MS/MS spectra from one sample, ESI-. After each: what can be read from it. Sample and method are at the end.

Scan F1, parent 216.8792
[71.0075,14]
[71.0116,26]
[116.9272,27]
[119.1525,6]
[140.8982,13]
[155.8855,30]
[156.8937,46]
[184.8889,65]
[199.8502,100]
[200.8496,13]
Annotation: Reads as inorganic or metal-containing ion. The spectrum may be mixed. Eluted at 495 s. CE 21.5.

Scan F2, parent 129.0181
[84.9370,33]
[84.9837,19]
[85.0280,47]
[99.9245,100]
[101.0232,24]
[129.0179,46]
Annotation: Reads as inorganic or metal-containing ion. The spectrum may be mixed. Eluted at 492 s. CE 21.5.

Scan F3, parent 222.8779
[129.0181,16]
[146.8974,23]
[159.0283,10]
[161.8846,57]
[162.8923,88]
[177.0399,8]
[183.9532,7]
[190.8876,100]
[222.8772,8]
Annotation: Reads as inorganic or metal-containing ion. Eluted at 493 s. CE 21.5.

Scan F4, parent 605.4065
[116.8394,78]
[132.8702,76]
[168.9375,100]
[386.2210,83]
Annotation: Tentative composition C35H57O8-. A better scan would help confirm this. Some main peaks are unassigned, so the spectrum may be mixed. Eluted at 495 s. CE 21.5.

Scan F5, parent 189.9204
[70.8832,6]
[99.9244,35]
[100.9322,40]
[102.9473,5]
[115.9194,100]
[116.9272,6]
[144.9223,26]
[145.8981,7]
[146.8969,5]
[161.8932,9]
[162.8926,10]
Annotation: Reads as inorganic or metal-containing ion. Eluted at 496 s. CE 21.5.

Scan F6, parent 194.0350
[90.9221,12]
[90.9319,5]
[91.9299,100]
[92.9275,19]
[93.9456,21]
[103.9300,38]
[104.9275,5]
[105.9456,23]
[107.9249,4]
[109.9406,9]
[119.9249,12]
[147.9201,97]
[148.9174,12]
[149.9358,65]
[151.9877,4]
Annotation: Reads as inorganic or metal-containing ion. The spectrum may be mixed. Eluted at 498 s. CE 21.5.

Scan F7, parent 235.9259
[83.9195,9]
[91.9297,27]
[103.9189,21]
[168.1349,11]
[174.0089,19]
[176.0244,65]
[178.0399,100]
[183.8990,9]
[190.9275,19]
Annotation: Reads as inorganic or metal-containing ion. A better scan would help confirm this. Eluted at 493 s. CE 21.5.

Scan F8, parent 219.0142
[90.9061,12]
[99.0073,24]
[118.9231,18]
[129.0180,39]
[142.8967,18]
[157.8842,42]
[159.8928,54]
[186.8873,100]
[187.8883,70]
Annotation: Reads as inorganic or metal-containing ion. Eluted at 498 s. CE 21.5.

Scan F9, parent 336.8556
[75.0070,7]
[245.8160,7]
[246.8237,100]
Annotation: Reads as inorganic or metal-containing ion. Eluted at 496 s. CE 21.5.

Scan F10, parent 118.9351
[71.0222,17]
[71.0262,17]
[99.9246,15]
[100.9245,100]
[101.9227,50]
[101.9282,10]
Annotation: Reads as inorganic or metal-containing ion. A better scan would help confirm this. The spectrum may be mixed. Eluted at 495 s. CE 21.5.

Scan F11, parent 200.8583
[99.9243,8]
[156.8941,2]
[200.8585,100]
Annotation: Reads as inorganic or metal-containing ion. A better scan would help confirm this. Eluted at 494 s. CE 21.5.

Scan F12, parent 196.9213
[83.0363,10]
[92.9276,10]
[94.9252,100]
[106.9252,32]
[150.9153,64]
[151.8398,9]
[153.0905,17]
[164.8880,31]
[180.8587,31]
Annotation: Reads as inorganic or metal-containing ion. Eluted at 497 s. CE 21.5.

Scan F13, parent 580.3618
[78.9577,4]
[152.9947,33]
[493.3302,100] C25H50O7P- loss of C3H5NO2
[493.4033,5]
[580.3599,25] C28H55NO9P- (precursor)
Annotation: Likely the lipid PS O-22:0 (C28H56NO9P, [M-H]-). Eluted at 495 s. CE 21.5.

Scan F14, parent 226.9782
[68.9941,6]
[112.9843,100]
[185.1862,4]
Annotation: Reads as inorganic or metal-containing ion. A better scan would help confirm this. Eluted at 498 s. CE 21.5.

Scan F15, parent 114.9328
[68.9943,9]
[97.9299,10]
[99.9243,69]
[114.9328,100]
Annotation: Reads as inorganic or metal-containing ion. A better scan would help confirm this. Eluted at 494 s. CE 21.5.

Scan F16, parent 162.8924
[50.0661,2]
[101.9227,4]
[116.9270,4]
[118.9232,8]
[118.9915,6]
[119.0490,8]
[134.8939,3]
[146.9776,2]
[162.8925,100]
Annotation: Reads as inorganic or metal-containing ion. A better scan would help confirm this. Eluted at 492 s. CE 21.5.

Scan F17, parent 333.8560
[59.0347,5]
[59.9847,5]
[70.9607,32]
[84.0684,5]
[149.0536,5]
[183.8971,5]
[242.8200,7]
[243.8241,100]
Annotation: Reads as inorganic or metal-containing ion. Eluted at 492 s. CE 21.5.

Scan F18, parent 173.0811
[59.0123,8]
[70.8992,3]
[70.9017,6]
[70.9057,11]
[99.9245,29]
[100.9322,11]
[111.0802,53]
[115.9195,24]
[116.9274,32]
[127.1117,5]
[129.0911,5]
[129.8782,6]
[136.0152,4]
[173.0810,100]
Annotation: Reads as inorganic or metal-containing ion. A better scan would help confirm this. Eluted at 493 s. CE 21.5.

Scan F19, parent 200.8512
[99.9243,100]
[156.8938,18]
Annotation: Reads as inorganic or metal-containing ion. A better scan would help confirm this. The spectrum may be mixed. Eluted at 496 s. CE 21.5.

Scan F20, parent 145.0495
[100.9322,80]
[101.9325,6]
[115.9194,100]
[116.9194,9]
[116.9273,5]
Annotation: Reads as inorganic or metal-containing ion. The spectrum may be mixed. Eluted at 498 s. CE 21.5.

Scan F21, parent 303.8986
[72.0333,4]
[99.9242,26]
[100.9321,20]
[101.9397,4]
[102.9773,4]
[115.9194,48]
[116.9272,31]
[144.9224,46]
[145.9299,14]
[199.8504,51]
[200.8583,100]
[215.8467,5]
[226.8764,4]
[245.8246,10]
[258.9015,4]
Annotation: Reads as inorganic or metal-containing ion. Eluted at 494 s. CE 21.5.

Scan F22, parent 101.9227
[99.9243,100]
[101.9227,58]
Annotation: Reads as inorganic or metal-containing ion. A better scan would help confirm this. The spectrum may be mixed. Eluted at 496 s. CE 21.5.

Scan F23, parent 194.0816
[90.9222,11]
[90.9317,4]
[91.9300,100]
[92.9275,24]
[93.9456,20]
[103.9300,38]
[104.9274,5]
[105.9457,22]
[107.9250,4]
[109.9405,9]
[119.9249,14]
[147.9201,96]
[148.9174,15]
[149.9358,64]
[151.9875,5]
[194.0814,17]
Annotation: Reads as inorganic or metal-containing ion. The spectrum may be mixed. Eluted at 492 s. CE 21.5.

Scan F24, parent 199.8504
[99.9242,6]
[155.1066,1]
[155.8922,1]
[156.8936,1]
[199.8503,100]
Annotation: Reads as inorganic or metal-containing ion. Eluted at 494 s. CE 21.5.

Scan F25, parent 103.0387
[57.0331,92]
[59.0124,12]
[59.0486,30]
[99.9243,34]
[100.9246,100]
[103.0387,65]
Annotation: Precursor loses CH2O2 to 57.0331. The spectrum may be mixed. Eluted at 493 s. CE 21.5.

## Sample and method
Organism: Solanum lycopersicum
Instrument: Thermo Q Exactive Plus Orbitrap
Preparation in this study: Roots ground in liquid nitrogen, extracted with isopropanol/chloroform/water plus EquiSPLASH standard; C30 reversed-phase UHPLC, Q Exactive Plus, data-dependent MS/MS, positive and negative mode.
This injection: treatment: hypoxia (48 h waterlogging); extract: isopropanol/chloroform/methanol lipid extraction; material: roots; method: C30 reversed phase, negative mode; strain: Moneymaker
Study: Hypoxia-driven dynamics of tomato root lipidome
